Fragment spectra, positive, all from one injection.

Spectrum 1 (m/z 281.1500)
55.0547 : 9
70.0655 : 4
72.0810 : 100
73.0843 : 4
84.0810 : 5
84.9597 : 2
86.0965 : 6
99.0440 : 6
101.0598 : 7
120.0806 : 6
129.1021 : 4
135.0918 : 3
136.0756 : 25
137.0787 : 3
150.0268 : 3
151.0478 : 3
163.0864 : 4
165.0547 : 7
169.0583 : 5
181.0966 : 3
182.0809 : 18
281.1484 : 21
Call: [M+H]+ of C14H20N2O4; a weak lead is Val-Tyr, CC(C)C(N)C(=O)NC(Cc1ccc(O)cc1)C(=O)O or something close to it. Likely class: Carboxylic acids and derivatives. Estimated probability 0.55. Retention time: 0.6 min.
Peak assignments: 55.0547 C4H7+; 72.0810 C4H10N+; 84.0810 C5H10N+; 86.0965 C5H12N+; 99.0440 C5H7O2+; 101.0598 C5H9O2+; 120.0806 C8H10N+; 136.0756 C8H10NO+; 163.0864 C9H11N2O+; 165.0547 C9H9O3+; 182.0809 C9H12NO3+ loss of C5H9NO; 281.1484 C14H21N2O4+ precursor
Structure candidates for C14H20N2O4 [M+H]+, most likely first: 0.55 Val-Tyr, CC(C)C(N)C(=O)NC(Cc1ccc(O)cc1)C(=O)O; 0.45 none of these

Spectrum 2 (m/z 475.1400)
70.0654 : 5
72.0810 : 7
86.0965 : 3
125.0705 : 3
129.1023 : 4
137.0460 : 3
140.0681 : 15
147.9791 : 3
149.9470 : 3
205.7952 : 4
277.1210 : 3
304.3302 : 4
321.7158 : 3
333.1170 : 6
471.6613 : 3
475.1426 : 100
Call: Fragments with one fitting formula: 86.0965 C5H12N+, 72.0810 C4H10N+, 70.0654 C4H8N+. No formula scored well. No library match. Retention time: 0.6 min.

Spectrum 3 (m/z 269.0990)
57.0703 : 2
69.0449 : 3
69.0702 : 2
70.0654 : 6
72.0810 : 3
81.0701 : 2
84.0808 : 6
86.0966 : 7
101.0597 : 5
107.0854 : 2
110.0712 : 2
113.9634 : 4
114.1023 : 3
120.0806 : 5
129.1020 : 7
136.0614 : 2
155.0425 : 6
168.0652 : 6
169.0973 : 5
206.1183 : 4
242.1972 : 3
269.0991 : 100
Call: Fragments with one fitting formula: 120.0806 C8H10N+, 107.0854 C8H11+, 84.0808 C5H10N+, 81.0701 C6H9+, 69.0702 C5H9+, 69.0449 C3H5N2+, 57.0703 C4H9+. No formula scored well. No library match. Retention time: 0.6 min.

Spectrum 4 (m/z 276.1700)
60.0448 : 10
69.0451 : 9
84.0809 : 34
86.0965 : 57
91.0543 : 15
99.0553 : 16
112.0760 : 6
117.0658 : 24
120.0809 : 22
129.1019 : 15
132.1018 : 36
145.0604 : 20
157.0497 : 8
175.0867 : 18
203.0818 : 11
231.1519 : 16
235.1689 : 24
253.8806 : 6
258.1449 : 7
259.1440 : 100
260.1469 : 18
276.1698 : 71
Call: Tentative composition C15H22N3O2+. This scan alone may not settle the call. Estimated probability 0.72. Retention time: 0.6 min.
Peak assignments: 60.0448 C2H6NO+; 69.0451 C3H5N2+; 84.0809 C5H10N+; 86.0965 C5H12N+; 91.0543 C7H7+; 99.0553 C4H7N2O+; 112.0760 C6H10NO+; 117.0658 C4H9N2O2+; 120.0809 C8H10N+; 129.1019 C6H13N2O+; 132.1018 C6H14NO2+; 175.0867 C10H11N2O+; 203.0818 C11H11N2O2+ loss of C4H11N; 235.1689 C13H21N3O+•; 259.1440 C15H19N2O2+ loss of NH3; 276.1698 C15H22N3O2+ precursor

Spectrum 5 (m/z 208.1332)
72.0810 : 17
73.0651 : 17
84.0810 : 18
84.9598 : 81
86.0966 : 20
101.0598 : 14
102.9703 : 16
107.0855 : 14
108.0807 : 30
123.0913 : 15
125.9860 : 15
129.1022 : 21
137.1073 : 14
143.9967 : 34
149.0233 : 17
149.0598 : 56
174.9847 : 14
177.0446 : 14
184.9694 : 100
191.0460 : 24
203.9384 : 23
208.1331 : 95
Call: Tentative composition C12H18NO2+. The call may need more than this one scan. Much of the strong signal is not assigned to this ion. Retention time: 0.6 min.

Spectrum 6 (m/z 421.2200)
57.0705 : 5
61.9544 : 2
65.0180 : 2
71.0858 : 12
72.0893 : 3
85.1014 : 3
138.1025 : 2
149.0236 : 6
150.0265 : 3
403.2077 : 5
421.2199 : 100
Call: Tentative composition C21H34NaO7+. This scan alone may not settle the call. Estimated probability 0.63. Retention time: 0.6 min.
Peak assignments: 57.0705 C4H9+; 71.0858 C5H11+; 85.1014 C6H13+; 149.0236 C8H5O3+; 403.2077 C21H32NaO6+ loss of H2O; 421.2199 C21H34NaO7+ precursor

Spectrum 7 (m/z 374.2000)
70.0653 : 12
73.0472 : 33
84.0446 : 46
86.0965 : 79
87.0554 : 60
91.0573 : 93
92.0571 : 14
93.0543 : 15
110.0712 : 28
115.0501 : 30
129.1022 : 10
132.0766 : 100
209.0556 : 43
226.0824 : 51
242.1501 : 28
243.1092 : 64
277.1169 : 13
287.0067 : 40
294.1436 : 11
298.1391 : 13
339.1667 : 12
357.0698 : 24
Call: Tentative composition C15H28N5O6+. This scan alone may not settle the call. Estimated probability 0.59. Retention time: 0.7 min.
Peak assignments: 70.0653 C4H8N+; 84.0446 C4H6NO+; 86.0965 C5H12N+; 87.0554 C3H7N2O+; 93.0543 C3H9O3+; 110.0712 C5H8N3+; 115.0501 C4H7N2O2+; 129.1022 C6H13N2O+; 132.0766 C4H10N3O2+; 226.0824 C9H12N3O4+; 242.1501 C11H20N3O3+; 243.1092 C9H15N4O4+; 294.1436 C14H20N3O4+ loss of CH8N2O2; 298.1391 C13H20N3O5+ loss of C2H8N2O; 339.1667 C15H23N4O5+ loss of H2O + NH3
Structure candidates for C15H27N5O6 [M+H]+, most likely first: 0.11 Asn-Gln-Ile, CCC(C)C(NC(=O)C(CCC(N)=O)NC(=O)C(N)CC(N)=O)C(=O)O; 0.06 Asn-Gln-Leu, CC(C)CC(NC(=O)C(CCC(N)=O)NC(=O)C(N)CC(N)=O)C(=O)O; 0.83 none of these

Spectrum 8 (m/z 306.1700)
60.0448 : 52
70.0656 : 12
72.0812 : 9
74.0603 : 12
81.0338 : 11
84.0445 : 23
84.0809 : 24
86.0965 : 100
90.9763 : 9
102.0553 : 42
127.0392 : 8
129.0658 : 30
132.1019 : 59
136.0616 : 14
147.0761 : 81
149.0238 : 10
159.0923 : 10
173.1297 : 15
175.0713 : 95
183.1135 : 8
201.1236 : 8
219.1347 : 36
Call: Fragments with one fitting formula: 102.0553 C4H8NO2+, 86.0965 C5H12N+, 84.0809 C5H10N+, 84.0445 C4H6NO+, 74.0603 C3H8NO+, 72.0812 C4H10N+, 70.0656 C4H8N+, 60.0448 C2H6NO+. No formula scored well. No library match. Retention time: 0.7 min.

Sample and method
Species: Rattus norvegicus
MS platform: Q Exactive
Material: feces
Study: ONR RatStudy
MassIVE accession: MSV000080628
